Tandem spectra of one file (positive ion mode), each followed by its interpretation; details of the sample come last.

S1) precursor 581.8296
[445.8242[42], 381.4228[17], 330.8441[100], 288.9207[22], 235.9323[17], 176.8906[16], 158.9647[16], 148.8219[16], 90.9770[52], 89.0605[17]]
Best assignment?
Likely inorganic or metal-containing ion. It comes off at 310 s. CE 25.

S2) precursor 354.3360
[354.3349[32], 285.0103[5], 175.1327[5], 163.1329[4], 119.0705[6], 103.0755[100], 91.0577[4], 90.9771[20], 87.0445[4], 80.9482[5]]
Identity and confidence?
Ranked ion formulas (unconfirmed): C22H44NO2+ (score 0.79, explains 39%). Top candidate: [M+H]+ of C22H43NO2. Assuming C22H44NO2+: assigned ions: 103.0755 C5H11O2+, 87.0445 C4H7O2+. The spectrum may be mixed. It comes off at 239 s. CE 25.

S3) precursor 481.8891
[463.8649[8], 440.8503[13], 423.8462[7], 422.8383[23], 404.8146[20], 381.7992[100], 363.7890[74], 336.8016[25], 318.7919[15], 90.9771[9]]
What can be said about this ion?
Likely inorganic or metal-containing ion. It comes off at 348 s. CE 25.

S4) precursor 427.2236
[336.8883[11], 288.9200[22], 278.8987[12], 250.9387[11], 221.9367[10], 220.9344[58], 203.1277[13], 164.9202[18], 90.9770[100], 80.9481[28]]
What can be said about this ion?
The ion is C24H36KO4+. This ion alone may not settle the call. Much of the strong signal is not assigned to this ion. It comes off at 227 s. CE 25.

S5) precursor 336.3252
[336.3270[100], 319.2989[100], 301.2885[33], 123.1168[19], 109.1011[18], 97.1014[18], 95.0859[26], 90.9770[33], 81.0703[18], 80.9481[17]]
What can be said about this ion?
A weak lead: FA 22:2 amide, C22H41NO, [M+H]+. It comes off at 282 s. CE 25.
Fragment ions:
  m/z 336.3270 C22H42NO+ precursor
  m/z 319.2989 C22H39O+
  m/z 301.2885 C22H37+
  m/z 123.1168 C9H15+
  m/z 109.1011 C8H13+
  m/z 97.1014 C7H13+
  m/z 95.0859 C7H11+
  m/z 81.0703 C6H9+

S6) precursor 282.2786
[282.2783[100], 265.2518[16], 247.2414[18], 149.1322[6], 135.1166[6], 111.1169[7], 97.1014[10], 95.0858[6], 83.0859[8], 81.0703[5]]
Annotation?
A weak lead: FA 18:1 amide, C18H35NO, [M+H]+. It comes off at 297 s. CE 25.
Fragment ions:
  m/z 282.2783 C18H36NO+ precursor
  m/z 265.2518 C18H33O+
  m/z 247.2414 C18H31+
  m/z 149.1322 C11H17+
  m/z 135.1166 C10H15+
  m/z 111.1169 C8H15+
  m/z 97.1014 C7H13+
  m/z 95.0858 C7H11+
  m/z 83.0859 C6H11+
  m/z 81.0703 C6H9+

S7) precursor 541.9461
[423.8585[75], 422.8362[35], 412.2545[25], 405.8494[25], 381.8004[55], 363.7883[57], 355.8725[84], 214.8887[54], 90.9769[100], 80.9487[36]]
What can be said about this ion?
Likely inorganic or metal-containing ion. It comes off at 229 s. CE 25.

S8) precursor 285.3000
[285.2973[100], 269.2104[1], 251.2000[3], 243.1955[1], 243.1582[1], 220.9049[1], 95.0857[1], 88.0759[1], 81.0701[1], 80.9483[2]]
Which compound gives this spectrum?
Low-mass fragments fit 81.0701 C6H9+. It comes off at 245 s. CE 25.

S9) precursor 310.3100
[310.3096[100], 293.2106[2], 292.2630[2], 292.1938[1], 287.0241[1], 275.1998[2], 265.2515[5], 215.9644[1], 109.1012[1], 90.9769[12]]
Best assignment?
Tentative composition C20H40NO+. The call may need more than this one scan. It comes off at 198 s. CE 25.

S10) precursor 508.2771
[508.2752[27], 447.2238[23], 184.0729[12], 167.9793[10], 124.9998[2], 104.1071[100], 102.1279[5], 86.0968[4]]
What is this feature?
Low-mass fragments fit 104.1071 C5H14NO+, 102.1279 C6H16N+. Commonly read as 104.1071 (choline), though other structures fit. The spectrum may be mixed. It comes off at 141 s. CE 25.

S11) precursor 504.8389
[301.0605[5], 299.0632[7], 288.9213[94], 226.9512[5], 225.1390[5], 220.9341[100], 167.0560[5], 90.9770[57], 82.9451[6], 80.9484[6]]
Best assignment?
Likely inorganic or metal-containing ion. It comes off at 219 s. CE 25.

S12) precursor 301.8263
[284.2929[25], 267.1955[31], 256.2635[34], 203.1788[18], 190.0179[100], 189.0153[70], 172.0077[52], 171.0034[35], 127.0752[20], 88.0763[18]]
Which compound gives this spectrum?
Low-mass fragments fit 88.0763 C4H10NO+. The spectrum may be mixed. It comes off at 282 s. CE 25.

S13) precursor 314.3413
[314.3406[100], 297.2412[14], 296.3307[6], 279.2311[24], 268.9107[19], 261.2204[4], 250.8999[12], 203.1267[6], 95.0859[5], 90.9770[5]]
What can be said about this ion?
Tentative composition C20H44NO+. The call may need more than this one scan. The spectrum may be mixed. It comes off at 194 s. CE 25.

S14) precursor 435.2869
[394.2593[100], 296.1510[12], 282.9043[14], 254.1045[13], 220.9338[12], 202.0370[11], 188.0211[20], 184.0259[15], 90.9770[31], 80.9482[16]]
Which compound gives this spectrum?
No confident match or formula. It comes off at 370 s. CE 25.

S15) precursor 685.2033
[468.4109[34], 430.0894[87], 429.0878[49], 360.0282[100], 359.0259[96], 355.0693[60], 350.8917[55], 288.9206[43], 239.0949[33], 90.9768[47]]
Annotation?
Likely siloxane background ion. It comes off at 243 s. CE 25.

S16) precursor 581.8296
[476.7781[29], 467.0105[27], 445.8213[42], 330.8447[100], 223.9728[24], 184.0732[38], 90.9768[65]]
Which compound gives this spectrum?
Likely inorganic or metal-containing ion. It comes off at 236 s. CE 25.

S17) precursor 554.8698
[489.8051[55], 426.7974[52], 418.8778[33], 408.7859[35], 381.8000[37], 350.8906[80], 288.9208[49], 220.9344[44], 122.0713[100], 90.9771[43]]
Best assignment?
Likely inorganic or metal-containing ion. It comes off at 145 s. CE 25.

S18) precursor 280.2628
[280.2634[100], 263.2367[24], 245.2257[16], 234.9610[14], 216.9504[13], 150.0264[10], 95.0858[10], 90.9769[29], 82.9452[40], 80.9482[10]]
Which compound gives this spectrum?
The ion is C18H34NO+. This scan alone may not settle the call. It comes off at 258 s. CE 25.

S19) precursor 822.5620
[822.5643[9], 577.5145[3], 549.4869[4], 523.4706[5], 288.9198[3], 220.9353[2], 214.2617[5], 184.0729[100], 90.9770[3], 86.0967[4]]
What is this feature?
Probably PC 38:6;O, C46H80NO9P, as [M+H]+. It comes off at 322 s. CE 25.
Fragment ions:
  m/z 822.5643 C46H81NO9P+ precursor
  m/z 549.4869 C35H65O4+
  m/z 184.0729 C5H15NO4P+

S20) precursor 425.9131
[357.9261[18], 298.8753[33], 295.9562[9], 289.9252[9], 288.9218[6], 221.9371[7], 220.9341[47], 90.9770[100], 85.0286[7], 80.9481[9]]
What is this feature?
Likely inorganic or metal-containing ion. It comes off at 229 s. CE 25.

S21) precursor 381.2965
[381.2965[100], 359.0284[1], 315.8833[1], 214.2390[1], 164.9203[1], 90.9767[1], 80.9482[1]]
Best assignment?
Tentative composition C21H42NaO4+. It comes off at 273 s. CE 25.

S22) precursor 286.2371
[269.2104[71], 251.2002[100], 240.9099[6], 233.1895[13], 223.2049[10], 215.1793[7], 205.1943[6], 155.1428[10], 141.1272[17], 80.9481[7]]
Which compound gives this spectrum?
Ion C16H32NO3+, likely [M+NH4]+ of C16H28O3; structure open. It comes off at 249 s. CE 25.
Fragment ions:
  m/z 269.2104 C16H29O3+
  m/z 251.2002 C16H27O2+
  m/z 233.1895 C16H25O+
  m/z 223.2049 C15H27O+
  m/z 215.1793 C16H23+
  m/z 205.1943 C15H25+
  m/z 155.1428 C10H19O+
  m/z 141.1272 C9H17O+

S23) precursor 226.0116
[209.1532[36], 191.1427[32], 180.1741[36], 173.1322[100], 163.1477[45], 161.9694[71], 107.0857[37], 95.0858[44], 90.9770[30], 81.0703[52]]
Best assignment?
Unknown. The spectrum may be mixed. It comes off at 208 s. CE 25.

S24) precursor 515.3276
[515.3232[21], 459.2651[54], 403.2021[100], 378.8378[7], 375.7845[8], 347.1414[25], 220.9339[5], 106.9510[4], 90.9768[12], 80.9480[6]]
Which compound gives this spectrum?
Ion C31H48O4P+, likely [M+H]+ of C31H47O4P; structure open. It comes off at 255 s. CE 25.

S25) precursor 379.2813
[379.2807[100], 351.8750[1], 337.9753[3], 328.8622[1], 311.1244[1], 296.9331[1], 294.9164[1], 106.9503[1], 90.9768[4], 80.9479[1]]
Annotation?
Unknown. It comes off at 194 s. CE 25.

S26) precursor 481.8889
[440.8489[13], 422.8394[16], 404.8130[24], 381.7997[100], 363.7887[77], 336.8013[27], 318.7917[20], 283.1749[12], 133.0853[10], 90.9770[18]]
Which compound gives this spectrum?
Likely inorganic or metal-containing ion. It comes off at 220 s. CE 25.

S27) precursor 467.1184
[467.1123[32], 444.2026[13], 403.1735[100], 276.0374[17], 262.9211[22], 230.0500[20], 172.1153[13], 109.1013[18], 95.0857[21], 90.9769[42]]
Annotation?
Low-mass fragments fit 109.1013 C8H13+, 95.0857 C7H11+. The spectrum may be mixed. It comes off at 224 s. CE 25.

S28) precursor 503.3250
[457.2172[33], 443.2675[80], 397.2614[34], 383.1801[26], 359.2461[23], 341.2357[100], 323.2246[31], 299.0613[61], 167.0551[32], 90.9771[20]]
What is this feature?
No confident match or formula. It comes off at 272 s. CE 25.

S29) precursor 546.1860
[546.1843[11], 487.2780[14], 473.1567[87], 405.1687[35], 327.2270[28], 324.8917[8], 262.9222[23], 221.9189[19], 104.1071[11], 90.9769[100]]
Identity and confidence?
Losses from the precursor: C2H8NO4P to 405.1687. Low-mass fragments fit 104.1071 C5H14NO+. It comes off at 194 s. CE 25.

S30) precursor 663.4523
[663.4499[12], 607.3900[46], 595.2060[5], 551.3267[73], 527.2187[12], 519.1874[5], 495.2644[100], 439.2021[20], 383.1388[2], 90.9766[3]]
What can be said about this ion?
The ion is C42H64O4P+. It comes off at 275 s. CE 25.

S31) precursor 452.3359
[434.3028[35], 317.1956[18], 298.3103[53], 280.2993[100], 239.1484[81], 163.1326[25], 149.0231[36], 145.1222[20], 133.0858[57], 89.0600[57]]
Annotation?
Tentative composition C26H46NO5+. The call may need more than this one scan. The spectrum may be mixed. It comes off at 162 s. CE 25.
Fragment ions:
  m/z 434.3028 C26H42O5+•
  m/z 298.3103 C19H40NO+
  m/z 280.2993 C19H38N+
  m/z 163.1326 C8H19O3+
  m/z 149.0231 C8H5O3+
  m/z 145.1222 C8H17O2+

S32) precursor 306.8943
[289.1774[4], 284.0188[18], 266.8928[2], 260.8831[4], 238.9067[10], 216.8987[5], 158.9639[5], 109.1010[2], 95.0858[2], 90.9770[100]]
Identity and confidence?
Likely inorganic or metal-containing ion. It comes off at 153 s. CE 25.

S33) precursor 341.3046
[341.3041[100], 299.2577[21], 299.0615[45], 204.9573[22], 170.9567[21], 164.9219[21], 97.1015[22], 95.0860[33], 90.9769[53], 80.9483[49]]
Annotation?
Tentative composition C21H41O3+. The call may need more than this one scan. It comes off at 370 s. CE 25.

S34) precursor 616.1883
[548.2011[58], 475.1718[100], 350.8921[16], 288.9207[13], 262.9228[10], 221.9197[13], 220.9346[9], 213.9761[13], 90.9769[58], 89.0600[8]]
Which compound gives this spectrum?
Losses from the precursor: C2H8NO4P to 475.1718. Low-mass fragments fit 89.0600 C4H9O2+. It comes off at 274 s. CE 25.

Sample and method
Organism or sample type: Homo sapiens
Instrument: ABI Sciex 6600 TripleTOF
Sample metadata: material: Cultured cells; genotype: wild type; strain: PLC/PRF/5 (PLC) hepatocellular carcinoma cell line; chromatography: HILIC; ACQUITY UPLC BEH Amide (100 x 2.1mm,1.7um)
Data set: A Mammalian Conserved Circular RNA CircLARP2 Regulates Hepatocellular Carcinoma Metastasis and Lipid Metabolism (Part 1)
